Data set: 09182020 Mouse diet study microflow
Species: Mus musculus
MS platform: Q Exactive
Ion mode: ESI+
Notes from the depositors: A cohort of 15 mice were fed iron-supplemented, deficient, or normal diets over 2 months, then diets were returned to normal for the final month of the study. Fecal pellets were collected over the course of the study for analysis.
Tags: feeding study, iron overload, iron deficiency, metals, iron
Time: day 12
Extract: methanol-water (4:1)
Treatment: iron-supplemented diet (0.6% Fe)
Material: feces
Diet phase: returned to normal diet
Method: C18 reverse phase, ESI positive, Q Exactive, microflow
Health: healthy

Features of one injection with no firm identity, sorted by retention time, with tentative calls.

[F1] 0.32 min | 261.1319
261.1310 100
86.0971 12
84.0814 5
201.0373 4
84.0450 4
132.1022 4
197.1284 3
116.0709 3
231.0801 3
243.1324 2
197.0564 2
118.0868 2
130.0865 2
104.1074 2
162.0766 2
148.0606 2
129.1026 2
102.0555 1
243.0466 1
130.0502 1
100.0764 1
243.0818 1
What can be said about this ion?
Fragments with one fitting formula: 132.1022 C6H14NO2+, 130.0865 C6H12NO2+, 129.1026 C6H13N2O+, 118.0868 C5H12NO2+, 116.0709 C5H10NO2+, 104.1074 C5H14NO+, 102.0555 C4H8NO2+, 100.0764 C5H10NO+, 86.0971 C5H12N+, 84.0814 C5H10N+, 84.0450 C4H6NO+. Formula: undetermined. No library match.

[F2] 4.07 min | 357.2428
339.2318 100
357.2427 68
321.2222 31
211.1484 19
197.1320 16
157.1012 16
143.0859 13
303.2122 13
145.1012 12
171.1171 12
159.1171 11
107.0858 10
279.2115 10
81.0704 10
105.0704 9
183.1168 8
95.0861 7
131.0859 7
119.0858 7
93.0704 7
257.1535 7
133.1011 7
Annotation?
Composition C23H33O3+; not identified further. Likely class: Steroids and steroid derivatives. Confidence 1.00.
Peaks:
81.0704 C6H9+
93.0704 C7H9+
95.0861 C7H11+
105.0704 C8H9+
107.0858 C8H11+
119.0858 C9H11+
131.0859 C10H11+
133.1011 C10H13+
143.0859 C11H11+
145.1012 C11H13+
157.1012 C12H13+
159.1171 C12H15+ (loss of C11H18O3)
171.1171 C13H15+ (loss of C10H18O3)
183.1168 C14H15+ (loss of C9H18O3)
211.1484 C16H19+ (loss of C7H14O3)
257.1535 C17H21O2+ (loss of C6H12O)
279.2115 C21H27+ (loss of C2H6O3)
303.2122 C23H27+ (loss of 3 H2O)
321.2222 C23H29O+ (loss of 2 H2O)
357.2427 C23H33O3+ (precursor)

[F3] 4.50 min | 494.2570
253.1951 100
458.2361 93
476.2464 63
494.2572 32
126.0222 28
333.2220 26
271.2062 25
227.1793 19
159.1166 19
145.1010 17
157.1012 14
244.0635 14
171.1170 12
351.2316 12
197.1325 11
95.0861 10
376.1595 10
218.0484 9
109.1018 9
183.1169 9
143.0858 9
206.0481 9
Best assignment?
Tentative composition C26H40NO6S+. Another ion of the same compound would help confirm this. Confidence 0.85.
Peaks:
95.0861 C7H11+
109.1018 C8H13+
126.0222 C2H8NO3S+
143.0858 C11H11+
145.1010 C11H13+
157.1012 C12H13+
159.1166 C12H15+
171.1170 C13H15+
183.1169 C14H15+
197.1325 C15H17+
206.0481 C7H12NO4S+
218.0484 C8H12NO4S+
227.1793 C17H23+
253.1951 C19H25+
271.2062 C19H27O+
333.2220 C24H29O+ (loss of C2H11NO5S)
376.1595 C20H26NO4S+ (loss of C6H14O2)
458.2361 C26H36NO4S+ (loss of 2 H2O)
494.2572 C26H40NO6S+ (precursor)

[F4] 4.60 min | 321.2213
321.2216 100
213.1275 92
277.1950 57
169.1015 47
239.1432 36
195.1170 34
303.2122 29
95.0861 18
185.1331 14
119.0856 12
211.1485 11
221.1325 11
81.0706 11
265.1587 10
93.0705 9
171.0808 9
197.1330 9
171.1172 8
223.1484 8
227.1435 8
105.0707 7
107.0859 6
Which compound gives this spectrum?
Likely formula C23H28O ([M+H]+, ion C23H29O+). Confidence 0.70.
Peaks:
81.0706 C6H9+
93.0705 C7H9+
95.0861 C7H11+
105.0707 C8H9+
107.0859 C8H11+
119.0856 C9H11+
169.1015 C13H13+ (loss of C10H16O)
171.0808 C12H11O+ (loss of C11H18)
171.1172 C13H15+ (loss of C10H14O)
185.1331 C14H17+ (loss of C9H12O)
195.1170 C15H15+ (loss of C8H14O)
197.1330 C15H17+ (loss of C8H12O)
211.1485 C16H19+ (loss of C7H10O)
213.1275 C15H17O+ (loss of C8H12)
221.1325 C17H17+ (loss of C6H12O)
223.1484 C17H19+ (loss of C6H10O)
227.1435 C16H19O+ (loss of C7H10)
239.1432 C17H19O+ (loss of C6H10)
265.1587 C19H21O+ (loss of C4H8)
277.1950 C21H25+ (loss of C2H4O)
303.2122 C23H27+ (loss of H2O)
321.2216 C23H29O+ (precursor)
Chance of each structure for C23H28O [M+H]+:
CC1=CC2=CCC3=C(CCC45C(=O)CCC4(C)CC=C35)C2(C)CC1 (10%)
none of these (90%)

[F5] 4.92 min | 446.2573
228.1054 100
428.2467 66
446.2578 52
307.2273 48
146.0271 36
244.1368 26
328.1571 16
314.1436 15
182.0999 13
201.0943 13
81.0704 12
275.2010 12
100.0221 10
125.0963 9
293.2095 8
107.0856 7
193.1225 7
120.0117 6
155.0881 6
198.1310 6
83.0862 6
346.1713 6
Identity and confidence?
Tentative formulas, best first: C22H40NO6S+ (81% of fragment height). The first would be C22H39NO6S as [M+H]+. Under C22H40NO6S+: assigned ions: 428.2467 C22H38NO5S+, 314.1436 C15H24NO4S+, 307.2273 C19H31O3+, 275.2010 C18H27O2+, 244.1368 C12H22NO2S+, 228.1054 C11H18NO2S+, 201.0943 C10H17O2S+, 198.1310 C11H20NS+, 193.1225 C12H17O2+, 182.0999 C10H16NS+, 146.0271 C5H8NO2S+, 125.0963 C8H13O+, 120.0117 C3H6NO2S+, 107.0856 C8H11+, 100.0221 C4H6NS+, 83.0862 C6H11+, 81.0704 C6H9+. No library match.

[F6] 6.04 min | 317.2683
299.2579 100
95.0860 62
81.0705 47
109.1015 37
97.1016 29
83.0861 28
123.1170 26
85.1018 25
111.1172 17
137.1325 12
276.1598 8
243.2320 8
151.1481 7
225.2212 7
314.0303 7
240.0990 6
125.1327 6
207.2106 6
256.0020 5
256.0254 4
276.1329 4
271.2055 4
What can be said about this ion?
Composition C18H37O4+; not identified further. Confidence 1.00.
Peaks:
81.0705 C6H9+
83.0861 C6H11+
85.1018 C6H13+
95.0860 C7H11+
97.1016 C7H13+
109.1015 C8H13+
111.1172 C8H15+
123.1170 C9H15+ (loss of C9H22O4)
125.1327 C9H17+ (loss of C9H20O4)
137.1325 C10H17+ (loss of C8H20O4)
151.1481 C11H19+ (loss of C7H18O4)
207.2106 C15H27+ (loss of C3H10O4)
225.2212 C15H29O+ (loss of C3H8O3)
243.2320 C15H31O2+ (loss of C3H6O2)

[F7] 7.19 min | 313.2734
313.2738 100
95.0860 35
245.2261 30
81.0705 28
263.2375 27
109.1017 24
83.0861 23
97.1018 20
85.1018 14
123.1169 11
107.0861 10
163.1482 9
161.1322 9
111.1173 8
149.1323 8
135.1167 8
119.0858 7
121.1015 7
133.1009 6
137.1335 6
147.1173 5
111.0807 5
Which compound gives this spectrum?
Probably FA 18:1;O methyl ester, C19H36O3, as [M+H]+. Confidence 0.74.
Peaks:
81.0705 C6H9+
83.0861 C6H11+
85.1018 C6H13+
95.0860 C7H11+
97.1018 C7H13+
107.0861 C8H11+
109.1017 C8H13+
111.0807 C7H11O+
111.1173 C8H15+
119.0858 C9H11+ (loss of C10H26O3)
123.1169 C9H15+ (loss of C10H22O3)
133.1009 C10H13+ (loss of C9H24O3)
135.1167 C10H15+ (loss of C9H22O3)
137.1335 C10H17+ (loss of C9H20O3)
147.1173 C11H15+ (loss of C8H22O3)
149.1323 C11H17+ (loss of C8H20O3)
161.1322 C12H17+ (loss of C7H20O3)
163.1482 C12H19+ (loss of C7H18O3)
263.2375 C18H31O+ (loss of CH6O2)
313.2738 C19H37O3+ (precursor)

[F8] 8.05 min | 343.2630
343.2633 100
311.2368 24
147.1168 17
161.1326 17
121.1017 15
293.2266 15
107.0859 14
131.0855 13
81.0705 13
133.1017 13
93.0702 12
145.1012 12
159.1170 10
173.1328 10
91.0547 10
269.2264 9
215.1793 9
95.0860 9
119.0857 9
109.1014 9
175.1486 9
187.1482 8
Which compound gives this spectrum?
Tentative composition C23H35O2+. Confidence 0.80.
Peaks:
81.0705 C6H9+
91.0547 C7H7+
93.0702 C7H9+
95.0860 C7H11+
107.0859 C8H11+
109.1014 C8H13+
119.0857 C9H11+
131.0855 C10H11+
133.1017 C10H13+
145.1012 C11H13+ (loss of C12H22O2)
147.1168 C11H15+ (loss of C12H20O2)
159.1170 C12H15+ (loss of C11H20O2)
161.1326 C12H17+ (loss of C11H18O2)
173.1328 C13H17+ (loss of C10H18O2)
175.1486 C13H19+ (loss of C10H16O2)
187.1482 C14H19+ (loss of C9H16O2)
215.1793 C16H23+ (loss of C7H12O2)
269.2264 C20H29+ (loss of C3H6O2)
293.2266 C22H29+ (loss of CH6O2)
343.2633 C23H35O2+ (precursor)

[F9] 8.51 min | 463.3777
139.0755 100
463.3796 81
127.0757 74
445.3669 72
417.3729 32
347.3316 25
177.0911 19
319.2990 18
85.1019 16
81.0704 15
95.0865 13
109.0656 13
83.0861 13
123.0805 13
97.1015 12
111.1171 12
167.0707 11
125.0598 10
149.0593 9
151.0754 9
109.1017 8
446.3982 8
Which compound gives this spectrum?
Likely formula C29H50O4 ([M+H]+, ion C29H51O4+). Confidence 0.88.
Peaks:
81.0704 C6H9+
83.0861 C6H11+
85.1019 C6H13+
95.0865 C7H11+
97.1015 C7H13+
109.0656 C7H9O+
109.1017 C8H13+
111.1171 C8H15+
123.0805 C8H11O+
125.0598 C7H9O2+
127.0757 C7H11O2+
139.0755 C8H11O2+
149.0593 C9H9O2+
151.0754 C9H11O2+
167.0707 C9H11O3+
177.0911 C11H13O2+
347.3316 C24H43O+ (loss of C5H8O3)
417.3729 C28H49O2+ (loss of CH2O2)
463.3796 C29H51O4+ (precursor)
Chance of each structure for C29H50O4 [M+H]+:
Alpha-Tocospiro A, CC(=O)C1(O)C(C)=C(C)C(=O)C12CCC(C)(CCCC(C)CCCC(C)CCCC(C)C)O2 (15%)
CC(=O)C12OC(C)(CCCC(C)CCCC(C)CCCC(C)C)CCC1(O)C(=O)C(C)=C2C (9%)
CC1=C(CCC(C)(O)CCCC(C)CCCC(C)CCCC(C)C)C(=O)C2(C)OC2(C)C1=O (5%)
CC1=C(C)C(=O)C2(C)OC(C)(CCCC(C)CCCC(C)CCCC(C)C)CCC2(O)C1=O (4%)
CC1=C(C)C(=O)C2(CCC(C)(O)CCCC(C)CCCC(C)CCCC(C)C)OC2(C)C1=O (4%)
none of these (63%)

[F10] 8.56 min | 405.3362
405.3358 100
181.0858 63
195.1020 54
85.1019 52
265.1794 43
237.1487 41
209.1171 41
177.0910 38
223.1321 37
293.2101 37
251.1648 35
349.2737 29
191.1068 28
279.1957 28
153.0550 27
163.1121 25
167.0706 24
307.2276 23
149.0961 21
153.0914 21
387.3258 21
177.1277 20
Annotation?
Tentative composition C26H45O3+. Confidence 0.65.
Peaks:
85.1019 C6H13+
149.0961 C10H13O+
153.0550 C8H9O3+
153.0914 C9H13O2+
163.1121 C11H15O+
167.0706 C9H11O3+
177.0910 C11H13O2+
177.1277 C12H17O+
181.0858 C10H13O3+
191.1068 C12H15O2+
195.1020 C11H15O3+
209.1171 C12H17O3+ (loss of C14H28)
237.1487 C14H21O3+ (loss of C12H24)
251.1648 C15H23O3+ (loss of C11H22)
279.1957 C17H27O3+ (loss of C9H18)
307.2276 C19H31O3+ (loss of C7H14)
387.3258 C26H43O2+ (loss of H2O)
405.3358 C26H45O3+ (precursor)
